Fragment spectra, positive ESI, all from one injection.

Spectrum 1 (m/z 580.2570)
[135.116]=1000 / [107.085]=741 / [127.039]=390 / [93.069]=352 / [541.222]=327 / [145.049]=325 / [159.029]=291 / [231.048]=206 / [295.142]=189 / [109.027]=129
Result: Likely formula C25H38O14 ([M+NH4]+, ion C25H42NO14+). Class: Prenol lipids. RT = 285 s.
Peak formulas, by exact mass: 231.048 = C9H11O7+; 159.029 = C6H7O5+; 145.049 = C6H9O4+; 135.116 = C10H15+; 127.039 = C6H7O3+; 109.027 = C6H5O2+; 107.085 = C8H11+; 93.069 = C7H9+

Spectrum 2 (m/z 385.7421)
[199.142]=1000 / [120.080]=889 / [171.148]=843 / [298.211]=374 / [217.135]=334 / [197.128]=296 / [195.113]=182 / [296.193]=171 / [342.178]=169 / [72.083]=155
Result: No confident match or formula. RT = 286 s

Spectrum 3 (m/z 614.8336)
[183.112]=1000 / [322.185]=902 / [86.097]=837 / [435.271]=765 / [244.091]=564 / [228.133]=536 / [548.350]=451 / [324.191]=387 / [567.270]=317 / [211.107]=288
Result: Small ions: 86.097 C5H12N+. Commonly read as 86.097 (leucine or isoleucine immonium), though other structures fit. RT = 287 s

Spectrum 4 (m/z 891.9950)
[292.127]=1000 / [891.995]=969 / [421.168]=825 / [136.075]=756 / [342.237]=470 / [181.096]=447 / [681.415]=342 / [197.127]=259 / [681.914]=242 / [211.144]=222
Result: Not annotated. RT = 287 s

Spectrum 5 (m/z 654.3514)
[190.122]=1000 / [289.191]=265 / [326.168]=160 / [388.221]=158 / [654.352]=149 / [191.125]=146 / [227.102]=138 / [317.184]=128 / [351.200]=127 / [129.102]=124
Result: No annotation. RT = 288 s

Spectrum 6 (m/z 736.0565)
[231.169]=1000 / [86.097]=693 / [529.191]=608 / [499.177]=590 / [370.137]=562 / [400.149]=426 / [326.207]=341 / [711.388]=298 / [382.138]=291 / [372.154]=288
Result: Small ions: 86.097 C5H12N+. Commonly read as 86.097 (leucine or isoleucine immonium), though other structures fit. RT = 288 s

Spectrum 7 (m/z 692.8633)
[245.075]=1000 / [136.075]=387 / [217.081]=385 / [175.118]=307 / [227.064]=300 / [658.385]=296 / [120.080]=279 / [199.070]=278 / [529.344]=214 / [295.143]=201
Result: No confident match or formula. RT = 289 s

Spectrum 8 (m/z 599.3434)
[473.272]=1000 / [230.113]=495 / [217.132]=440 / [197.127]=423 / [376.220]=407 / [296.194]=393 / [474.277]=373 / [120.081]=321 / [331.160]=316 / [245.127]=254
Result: Small ions: 120.081 C8H10N+. Commonly read as 120.081 (phenylalanine immonium), though other structures fit. RT = 289 s

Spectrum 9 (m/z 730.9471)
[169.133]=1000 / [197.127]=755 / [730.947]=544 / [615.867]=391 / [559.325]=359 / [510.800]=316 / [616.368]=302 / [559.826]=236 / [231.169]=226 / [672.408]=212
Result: No confident match or formula. RT = 290 s

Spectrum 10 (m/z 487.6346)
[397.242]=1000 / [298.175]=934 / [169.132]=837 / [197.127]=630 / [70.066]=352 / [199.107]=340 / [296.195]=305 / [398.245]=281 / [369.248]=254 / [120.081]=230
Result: Small ions: 70.066 C4H8N+. Commonly read as 70.066 (proline immonium), though other structures fit. RT = 291 s

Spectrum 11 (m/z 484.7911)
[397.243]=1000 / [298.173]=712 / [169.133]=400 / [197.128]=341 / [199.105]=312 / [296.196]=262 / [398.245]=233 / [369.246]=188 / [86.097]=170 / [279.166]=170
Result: Small ions: 86.097 C5H12N+. Commonly read as 86.097 (leucine or isoleucine immonium), though other structures fit. RT = 292 s

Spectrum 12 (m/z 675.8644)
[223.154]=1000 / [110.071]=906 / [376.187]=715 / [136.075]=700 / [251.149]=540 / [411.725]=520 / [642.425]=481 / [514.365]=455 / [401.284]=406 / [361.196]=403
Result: No annotation. RT = 293 s

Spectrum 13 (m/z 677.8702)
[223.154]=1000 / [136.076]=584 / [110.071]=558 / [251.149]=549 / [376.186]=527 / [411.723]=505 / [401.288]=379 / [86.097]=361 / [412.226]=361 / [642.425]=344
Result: Small ions: 86.097 C5H12N+. Commonly read as 86.097 (leucine or isoleucine immonium), though other structures fit. RT = 294 s

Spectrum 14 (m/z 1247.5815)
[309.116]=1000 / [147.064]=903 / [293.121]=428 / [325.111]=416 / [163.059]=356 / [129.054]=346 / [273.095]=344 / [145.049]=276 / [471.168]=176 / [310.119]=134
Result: Tentatively C=CC(C)(CCC=C(C)CCC=C(C)CCC=C(C)COC1OC(COC2OC(C)C(O)C(O)C2O)C(OC2OC(C)C(OC3OC(CO)C(O)C(O)C3O)C(O)C2O)C(O)C1O)OC1OC(CO)C(O)C(O)C1OC1OC(CO)C(O)C(O)C1O or a related isomer (C56H94O30, [M+H]+). Class: Prenol lipids. RT = 295 s.
Ranked candidates for C56H94O30 [M+H]+: C=CC(C)(CCC=C(C)CCC=C(C)CCC=C(C)COC1OC(COC2OC(C)C(O)C(O)C2O)C(O)C(OC2OC(C)C(O)C(O)C2O)C1OC1OC(CO)C(O)C(O)C1O)OC1OC(CO)C(O)C(O)C1OC1OC(CO)C(O)C(O)C1O (0.30); C=CC(C)(CCC=C(C)CCC=C(C)CCC=C(C)COC1OC(COC2OC(C)C(O)C(O)C2O)C(OC2OC(C)C(OC3OC(CO)C(O)C(O)C3O)C(O)C2O)C(O)C1O)OC1OC(CO)C(O)C(O)C1OC1OC(CO)C(O)C(O)C1O (0.23); C=CC(C)(CCC=C(C)CCC=C(C)CCC=C(C)COC1OC(COC2OC(C)C(O)C(O)C2O)C(OC2OC(C)C(O)C(O)C2O)C(O)C1O)OC1OC(CO)C(OC2OC(CO)C(O)C(O)C2O)C(O)C1OC1OC(CO)C(O)C(O)C1O (0.06); other (0.41)
Peak formulas, by exact mass: 309.116 = C12H21O9+; 293.121 = C12H21O8+; 273.095 = C12H17O7+; 163.059 = C6H11O5+; 147.064 = C6H11O4+; 145.049 = C6H9O4+; 129.054 = C6H9O3+

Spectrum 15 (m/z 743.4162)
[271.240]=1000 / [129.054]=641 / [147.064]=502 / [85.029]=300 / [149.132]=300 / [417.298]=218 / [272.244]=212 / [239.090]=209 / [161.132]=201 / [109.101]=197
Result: Likely formula C38H62O14 ([M+H]+, ion C38H63O14+). Class: Prenol lipids. RT = 298 s.
Peak formulas, by exact mass: 417.298 = C26H41O4+; 271.240 = C20H31+; 239.090 = C12H15O5+; 161.132 = C12H17+; 149.132 = C11H17+; 147.064 = C6H11O4+; 129.054 = C6H9O3+; 109.101 = C8H13+; 85.029 = C4H5O2+

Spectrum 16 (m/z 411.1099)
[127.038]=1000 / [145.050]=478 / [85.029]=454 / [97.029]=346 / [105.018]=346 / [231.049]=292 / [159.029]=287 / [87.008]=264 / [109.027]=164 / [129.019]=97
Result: Best ion formula, uncertain: C15H23O13+. RT = 298 s.
Ranked candidates for C15H24O14 [M+H-H2O]+: O=C(O)CC(=O)OCC1OC(OC2C(CO)OC(O)C(O)C2O)C(O)C(O)C1O (in silico) (0.11); O=C(O)CC(=O)OCC1OC(OCC2OC(O)C(O)C(O)C2O)C(O)C(O)C1O (in silico) (0.06); other (0.83)
Peak formulas, by exact mass: 231.049 = C9H11O7+; 159.029 = C6H7O5+; 145.050 = C6H9O4+; 129.019 = C5H5O4+; 127.038 = C6H7O3+; 109.027 = C6H5O2+; 105.018 = C3H5O4+; 97.029 = C5H5O2+; 87.008 = C3H3O3+; 85.029 = C4H5O2+

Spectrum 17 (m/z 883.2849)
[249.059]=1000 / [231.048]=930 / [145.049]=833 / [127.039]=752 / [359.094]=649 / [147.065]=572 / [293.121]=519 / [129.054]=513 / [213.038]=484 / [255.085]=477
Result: Best ion formula, uncertain: C33H55O27+. RT = 299 s.
Peak formulas, by exact mass: 359.094 = C22H15O5+; 293.121 = C12H21O8+; 255.085 = C12H15O6+; 249.059 = C9H13O8+; 231.048 = C9H11O7+; 213.038 = C9H9O6+; 147.065 = C6H11O4+; 145.049 = C6H9O4+; 129.054 = C6H9O3+; 127.039 = C6H7O3+

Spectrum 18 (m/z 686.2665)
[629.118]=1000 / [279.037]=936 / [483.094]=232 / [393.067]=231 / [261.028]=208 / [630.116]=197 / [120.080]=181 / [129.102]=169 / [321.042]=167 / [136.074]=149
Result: Not annotated. RT = 300 s

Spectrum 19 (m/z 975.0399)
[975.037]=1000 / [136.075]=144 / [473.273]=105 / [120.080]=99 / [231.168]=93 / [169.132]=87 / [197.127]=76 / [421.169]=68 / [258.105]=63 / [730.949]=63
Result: Unknown. RT = 302 s

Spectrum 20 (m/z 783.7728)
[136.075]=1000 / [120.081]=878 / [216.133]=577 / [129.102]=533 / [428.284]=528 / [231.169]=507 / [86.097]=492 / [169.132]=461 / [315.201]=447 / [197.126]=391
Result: Small ions: 86.097 C5H12N+. Commonly read as 86.097 (leucine or isoleucine immonium), though other structures fit. RT = 302 s

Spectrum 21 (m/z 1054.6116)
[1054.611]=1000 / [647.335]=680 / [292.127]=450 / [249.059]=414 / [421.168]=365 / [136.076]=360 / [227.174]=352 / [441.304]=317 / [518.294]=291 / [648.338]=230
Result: No annotation. RT = 303 s

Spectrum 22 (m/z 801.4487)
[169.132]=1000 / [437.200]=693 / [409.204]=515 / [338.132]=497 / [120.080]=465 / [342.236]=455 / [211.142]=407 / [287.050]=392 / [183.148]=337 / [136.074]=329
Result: Not annotated. RT = 304 s

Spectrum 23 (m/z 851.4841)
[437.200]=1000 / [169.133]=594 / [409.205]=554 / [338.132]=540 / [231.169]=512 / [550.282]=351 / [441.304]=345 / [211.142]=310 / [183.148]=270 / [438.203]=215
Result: No annotation. RT = 308 s

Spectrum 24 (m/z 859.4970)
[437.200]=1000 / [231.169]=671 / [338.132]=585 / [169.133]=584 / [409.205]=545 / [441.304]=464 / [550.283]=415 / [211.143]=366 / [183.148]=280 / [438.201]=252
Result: Unassigned. RT = 308 s

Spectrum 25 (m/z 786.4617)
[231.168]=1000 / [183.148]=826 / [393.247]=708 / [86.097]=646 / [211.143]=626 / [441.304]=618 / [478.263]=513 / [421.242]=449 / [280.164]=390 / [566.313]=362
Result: Small ions: 86.097 C5H12N+. Commonly read as 86.097 (leucine or isoleucine immonium), though other structures fit. RT = 311 s

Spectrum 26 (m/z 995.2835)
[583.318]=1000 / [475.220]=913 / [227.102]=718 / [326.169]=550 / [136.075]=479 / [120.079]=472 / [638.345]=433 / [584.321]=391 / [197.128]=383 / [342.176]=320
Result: Not annotated. RT = 315 s

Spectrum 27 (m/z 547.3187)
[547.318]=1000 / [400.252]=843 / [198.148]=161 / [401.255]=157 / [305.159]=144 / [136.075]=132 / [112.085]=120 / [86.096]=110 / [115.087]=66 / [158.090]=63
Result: Small ions: 115.087 C5H11N2O+, 86.096 C5H12N+. RT = 317 s

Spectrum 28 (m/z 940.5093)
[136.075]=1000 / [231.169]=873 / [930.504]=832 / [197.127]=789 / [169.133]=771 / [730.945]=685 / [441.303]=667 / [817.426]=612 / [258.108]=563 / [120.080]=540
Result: Not annotated. RT = 318 s

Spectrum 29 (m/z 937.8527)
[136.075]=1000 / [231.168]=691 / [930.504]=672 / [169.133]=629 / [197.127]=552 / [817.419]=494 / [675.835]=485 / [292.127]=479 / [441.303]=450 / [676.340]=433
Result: Unknown. RT = 319 s

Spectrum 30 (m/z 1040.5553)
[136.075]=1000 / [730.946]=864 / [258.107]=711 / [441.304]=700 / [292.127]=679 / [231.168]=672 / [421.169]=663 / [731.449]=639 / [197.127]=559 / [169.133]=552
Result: Unknown. RT = 321 s

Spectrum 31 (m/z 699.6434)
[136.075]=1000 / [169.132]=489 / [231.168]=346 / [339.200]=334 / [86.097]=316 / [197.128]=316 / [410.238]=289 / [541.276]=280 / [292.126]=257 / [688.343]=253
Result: Small ions: 86.097 C5H12N+. Commonly read as 86.097 (leucine or isoleucine immonium), though other structures fit. RT = 328 s

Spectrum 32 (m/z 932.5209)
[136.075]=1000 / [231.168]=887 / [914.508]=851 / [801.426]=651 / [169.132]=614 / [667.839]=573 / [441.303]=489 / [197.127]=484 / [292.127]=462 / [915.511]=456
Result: Best ion formula, uncertain: C46H78NO18+. Another ion of the same compound would help confirm this. RT = 329 s.
Peak formulas, by exact mass: 914.508 = C46H76NO17+ loss of H2O; 801.426 = C40H65O16+

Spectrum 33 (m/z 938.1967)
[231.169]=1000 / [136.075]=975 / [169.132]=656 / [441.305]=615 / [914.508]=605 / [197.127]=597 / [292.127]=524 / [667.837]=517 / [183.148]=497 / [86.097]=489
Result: Small ions: 86.097 C5H12N+. Commonly read as 86.097 (leucine or isoleucine immonium), though other structures fit. RT = 329 s

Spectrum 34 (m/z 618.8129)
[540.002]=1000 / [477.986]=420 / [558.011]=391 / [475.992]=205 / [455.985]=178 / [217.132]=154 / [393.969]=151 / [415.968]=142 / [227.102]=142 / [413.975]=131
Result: Reads as inorganic or metal-containing ion. RT = 332 s

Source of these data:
Source given for the study: food metagenome
Instrument: maXis
Preparation in this study: C18 reversed-phase UHPLC on a Bruker maXis Impact, positive polarity LC-MS/MS.
Sample: material: home made stuffed peppers (cumin, salt, pepper, creamcheese, chedar cheese, mozerella cheese, bacon, jalipino peppers); setting: food; method: maXis Impact C18 RP-UHPLC positive mode
Project: GFOP CMI workshop test data
Accession: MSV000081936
